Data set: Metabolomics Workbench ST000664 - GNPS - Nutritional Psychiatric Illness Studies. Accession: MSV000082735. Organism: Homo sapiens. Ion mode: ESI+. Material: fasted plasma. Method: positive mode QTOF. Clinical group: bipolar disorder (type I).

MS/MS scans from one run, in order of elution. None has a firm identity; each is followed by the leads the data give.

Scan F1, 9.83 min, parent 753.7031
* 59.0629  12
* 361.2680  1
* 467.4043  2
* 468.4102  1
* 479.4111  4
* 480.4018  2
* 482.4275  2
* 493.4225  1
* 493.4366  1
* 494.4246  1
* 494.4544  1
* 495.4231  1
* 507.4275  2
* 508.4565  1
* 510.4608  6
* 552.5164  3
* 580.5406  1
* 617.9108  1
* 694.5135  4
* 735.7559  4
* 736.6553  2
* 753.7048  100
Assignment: Ion formula probably C46H93N2O5+. Another ion of the same compound would help confirm this.

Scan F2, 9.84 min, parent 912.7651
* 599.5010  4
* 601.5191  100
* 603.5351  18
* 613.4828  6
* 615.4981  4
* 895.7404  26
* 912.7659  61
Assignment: Neutral losses: NH3 to 895.7404. Assigned ions: 895.7404 C57H99O7+, 603.5351 C39H71O4+, 601.5191 C39H69O4+. Ion formula probably C57H102NO7+.

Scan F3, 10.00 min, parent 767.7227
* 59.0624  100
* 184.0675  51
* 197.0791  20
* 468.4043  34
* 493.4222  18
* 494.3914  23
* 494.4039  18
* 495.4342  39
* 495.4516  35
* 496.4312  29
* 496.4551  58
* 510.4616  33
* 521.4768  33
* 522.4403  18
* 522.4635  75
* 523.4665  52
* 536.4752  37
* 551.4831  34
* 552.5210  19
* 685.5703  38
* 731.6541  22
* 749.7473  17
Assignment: Ion formula C47H95N2O5+; adduct and structure open. Another ion of the same compound would help confirm this.

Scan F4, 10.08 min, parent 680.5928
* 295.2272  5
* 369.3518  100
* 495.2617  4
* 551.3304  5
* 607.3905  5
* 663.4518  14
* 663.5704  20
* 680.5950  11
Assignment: Neutral losses: NH3 to 663.5704. Fragment formulas: 663.5704 C45H75O3+, 369.3518 C27H45+, 295.2272 C18H31O3+. [M+NH4]+ of C45H74O3; a weak lead is CCCc1oc(CCCCCCCCC(=O)OC2CCC3(C)C(=CCC4C3CCC3(C)C(C(C)CCCC(C)C)CCC43)C2)c(C)c1C or something close to it.

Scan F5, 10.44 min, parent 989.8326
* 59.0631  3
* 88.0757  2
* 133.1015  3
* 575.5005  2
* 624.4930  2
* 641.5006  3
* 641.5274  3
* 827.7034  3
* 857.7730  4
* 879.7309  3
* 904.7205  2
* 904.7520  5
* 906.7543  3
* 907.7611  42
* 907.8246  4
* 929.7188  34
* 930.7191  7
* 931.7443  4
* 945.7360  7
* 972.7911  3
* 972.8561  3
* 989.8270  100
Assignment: Ion formula probably C63H109N2O6+. Another ion of the same compound would help confirm this.

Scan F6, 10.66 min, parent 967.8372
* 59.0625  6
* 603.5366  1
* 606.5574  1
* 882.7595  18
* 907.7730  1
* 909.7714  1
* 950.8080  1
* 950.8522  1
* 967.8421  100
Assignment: Ion formula probably C61H111N2O6+. Another ion of the same compound would help confirm this.

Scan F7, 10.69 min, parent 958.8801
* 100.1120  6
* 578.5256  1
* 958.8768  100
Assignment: Ion formula C61H116NO6+; adduct and structure open. A better scan would help confirm this.

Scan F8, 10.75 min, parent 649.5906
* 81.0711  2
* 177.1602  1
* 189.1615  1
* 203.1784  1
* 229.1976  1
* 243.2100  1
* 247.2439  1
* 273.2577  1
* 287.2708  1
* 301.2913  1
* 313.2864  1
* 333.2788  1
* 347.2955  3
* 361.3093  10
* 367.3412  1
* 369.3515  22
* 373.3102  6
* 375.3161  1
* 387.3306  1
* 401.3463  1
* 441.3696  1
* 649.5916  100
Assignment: Fragments: 373.3102 C25H41O2+, 369.3515 C27H45+, 361.3093 C24H41O2+, 347.2955 C23H39O2+, 273.2577 C20H33+, 81.0711 C6H9+. A weak lead: CE 18:2, C45H76O2, [M+H]+.

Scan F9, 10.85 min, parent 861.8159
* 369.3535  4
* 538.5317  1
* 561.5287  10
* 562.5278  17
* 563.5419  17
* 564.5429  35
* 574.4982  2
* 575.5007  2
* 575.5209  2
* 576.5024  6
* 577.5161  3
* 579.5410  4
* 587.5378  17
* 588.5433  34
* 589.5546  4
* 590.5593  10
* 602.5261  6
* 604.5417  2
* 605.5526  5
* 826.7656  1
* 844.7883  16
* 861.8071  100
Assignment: Neutral losses: NH3 to 844.7883. Ion formula probably C55H106NO5+. What was isolated is the M+1 isotope of that ion.

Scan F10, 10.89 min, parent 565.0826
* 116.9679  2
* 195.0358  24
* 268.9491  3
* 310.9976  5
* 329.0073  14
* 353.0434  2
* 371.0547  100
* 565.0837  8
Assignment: Tentative formulas, best first: C27H22N2O8PS+ (score 0.13, explains 100%); C16H27N2O16P2+ (score 0.11, explains 94%). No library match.

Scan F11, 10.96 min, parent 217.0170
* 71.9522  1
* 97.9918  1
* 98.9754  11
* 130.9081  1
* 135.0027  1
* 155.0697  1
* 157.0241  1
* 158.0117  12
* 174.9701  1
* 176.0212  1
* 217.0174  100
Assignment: Reads as iron adduct ion (FeC10H11NO+).

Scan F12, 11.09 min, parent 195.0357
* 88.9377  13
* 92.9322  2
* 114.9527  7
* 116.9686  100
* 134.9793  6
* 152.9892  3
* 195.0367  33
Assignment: Reads as inorganic or metal-containing ion.

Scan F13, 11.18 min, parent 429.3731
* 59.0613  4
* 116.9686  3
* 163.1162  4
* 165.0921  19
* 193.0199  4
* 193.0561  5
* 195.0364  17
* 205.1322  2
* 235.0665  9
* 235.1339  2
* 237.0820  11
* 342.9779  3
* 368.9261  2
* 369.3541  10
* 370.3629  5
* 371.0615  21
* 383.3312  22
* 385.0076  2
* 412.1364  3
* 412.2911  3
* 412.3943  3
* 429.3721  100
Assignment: Neutral losses: C2H6O to 383.3312, C2H4O2 to 369.3541. Ion formula C29H49O2+; adduct and structure open. A better scan would help confirm this.

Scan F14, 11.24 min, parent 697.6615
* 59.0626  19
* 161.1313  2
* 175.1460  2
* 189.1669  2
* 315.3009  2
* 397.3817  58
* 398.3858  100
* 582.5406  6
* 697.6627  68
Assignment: Tentative formulas, best first: C46H85N2O2+ (score 0.31, explains 70%). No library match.

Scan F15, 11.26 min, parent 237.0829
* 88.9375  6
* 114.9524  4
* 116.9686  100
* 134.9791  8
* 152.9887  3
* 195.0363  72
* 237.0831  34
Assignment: Reads as calcium adduct ion (CaC8H21O3S+).

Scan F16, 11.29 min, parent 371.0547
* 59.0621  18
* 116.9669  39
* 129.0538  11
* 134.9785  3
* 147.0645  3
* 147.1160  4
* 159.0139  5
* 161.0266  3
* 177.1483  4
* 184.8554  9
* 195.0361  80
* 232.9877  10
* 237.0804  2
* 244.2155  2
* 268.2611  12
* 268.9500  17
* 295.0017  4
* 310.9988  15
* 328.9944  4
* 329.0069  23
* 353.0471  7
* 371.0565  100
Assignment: Reads as metal adduct ion.

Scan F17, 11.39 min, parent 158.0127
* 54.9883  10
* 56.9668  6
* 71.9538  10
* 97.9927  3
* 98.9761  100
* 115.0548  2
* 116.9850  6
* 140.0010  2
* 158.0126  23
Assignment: Reads as inorganic or metal-containing ion.

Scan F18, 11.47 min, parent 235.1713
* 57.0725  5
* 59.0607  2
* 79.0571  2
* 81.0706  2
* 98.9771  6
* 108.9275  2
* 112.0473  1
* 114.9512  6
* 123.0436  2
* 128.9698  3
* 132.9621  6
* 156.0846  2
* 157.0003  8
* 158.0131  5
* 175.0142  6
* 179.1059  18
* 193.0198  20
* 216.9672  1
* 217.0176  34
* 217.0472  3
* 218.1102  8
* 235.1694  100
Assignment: Main product ions: 123.0436 C7H7O2+, 81.0706 C6H9+. Likely formula C15H22O2 ([M+H]+, ion C15H23O2+).

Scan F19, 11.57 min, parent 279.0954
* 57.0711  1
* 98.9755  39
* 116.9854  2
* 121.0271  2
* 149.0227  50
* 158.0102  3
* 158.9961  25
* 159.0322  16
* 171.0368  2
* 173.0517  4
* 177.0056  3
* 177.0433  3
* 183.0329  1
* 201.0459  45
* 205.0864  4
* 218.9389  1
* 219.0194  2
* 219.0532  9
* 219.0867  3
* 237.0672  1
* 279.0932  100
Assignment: Ion formula C18H16OP+; adduct and structure open.

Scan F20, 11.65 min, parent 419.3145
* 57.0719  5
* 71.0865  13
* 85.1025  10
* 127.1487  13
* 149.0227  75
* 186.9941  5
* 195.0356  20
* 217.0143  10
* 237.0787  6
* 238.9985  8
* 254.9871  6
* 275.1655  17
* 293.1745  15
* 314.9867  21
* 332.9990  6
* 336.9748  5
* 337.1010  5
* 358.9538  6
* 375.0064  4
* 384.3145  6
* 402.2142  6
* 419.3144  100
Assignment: Fragment formulas: 293.1745 C17H25O4+, 275.1655 C17H23O3+, 149.0227 C8H5O3+, 127.1487 C9H19+. [M+H]+ of C26H42O4; a weak lead is Diisononyl phthalate, CC(C)CCCCCCOC(=O)c1ccccc1C(=O)OCCCCCCC(C)C or something close to it.
Ranked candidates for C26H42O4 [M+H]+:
Diisononyl phthalate, CC(C)CCCCCCOC(=O)c1ccccc1C(=O)OCCCCCCC(C)C: 53%
Bis(3,5,5-trimethylhexyl) phthalate, CC(CCOC(=O)c1ccccc1C(=O)OCCC(C)CC(C)(C)C)CC(C)(C)C: 7%
Dinonyl phthalate, CCCCCCCCCOC(=O)c1ccccc1C(=O)OCCCCCCCCC: 4%
other: 36%

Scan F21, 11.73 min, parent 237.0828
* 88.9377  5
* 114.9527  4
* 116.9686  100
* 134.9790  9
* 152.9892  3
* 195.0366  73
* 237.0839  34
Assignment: Reads as calcium adduct ion (CaC8H21O3S+).

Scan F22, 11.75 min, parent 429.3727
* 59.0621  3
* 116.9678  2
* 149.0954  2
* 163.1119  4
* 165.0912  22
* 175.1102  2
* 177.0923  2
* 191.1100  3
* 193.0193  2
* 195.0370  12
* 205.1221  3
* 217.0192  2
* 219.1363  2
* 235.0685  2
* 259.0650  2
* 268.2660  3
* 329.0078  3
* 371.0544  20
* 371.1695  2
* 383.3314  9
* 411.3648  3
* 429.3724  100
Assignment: Neutral losses: H2O to 411.3648, C2H6O to 383.3314. Ion formula probably C29H49O2+. This spectrum alone may not be enough to confirm it.
